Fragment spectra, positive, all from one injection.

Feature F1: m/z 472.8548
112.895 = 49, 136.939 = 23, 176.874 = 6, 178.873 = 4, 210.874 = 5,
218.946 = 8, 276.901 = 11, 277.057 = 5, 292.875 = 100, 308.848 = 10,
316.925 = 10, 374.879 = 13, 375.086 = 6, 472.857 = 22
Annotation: Likely inorganic or metal-containing ion. Confidence 0.80. It comes off at 28 s.

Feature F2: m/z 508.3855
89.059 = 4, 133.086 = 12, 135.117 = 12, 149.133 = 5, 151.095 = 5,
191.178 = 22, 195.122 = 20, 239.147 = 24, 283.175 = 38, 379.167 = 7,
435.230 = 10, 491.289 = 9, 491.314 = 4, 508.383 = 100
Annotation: Tentative composition C26H54NO8+. Confidence 0.68. It comes off at 45 s.
Assigned peaks: m/z 89.059 C4H9O2+; m/z 133.086 C6H13O3+; m/z 135.117 C10H15+; m/z 149.133 C11H17+; m/z 151.095 C6H15O4+; m/z 191.178 C14H23+; m/z 195.122 C8H19O5+; m/z 239.147 C10H23O6+; m/z 283.175 C12H27O7+; m/z 508.383 C26H54NO8+ (precursor)

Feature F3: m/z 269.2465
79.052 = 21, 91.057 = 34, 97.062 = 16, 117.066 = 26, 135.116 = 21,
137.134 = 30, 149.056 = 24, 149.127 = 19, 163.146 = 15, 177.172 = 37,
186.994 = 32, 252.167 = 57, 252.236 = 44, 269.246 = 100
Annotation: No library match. No confident formula. It comes off at 66 s.

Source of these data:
Sample origin: Homo sapiens
Medium: delipidated serum DMEM
Material: cells
Genotype: GCKR knockdown
Time: 24 h
Dose: 200 uM
Strain: Huh7 Lok cell line
Treatment: oleic acid
Method: QTOF positive mode
Dataset: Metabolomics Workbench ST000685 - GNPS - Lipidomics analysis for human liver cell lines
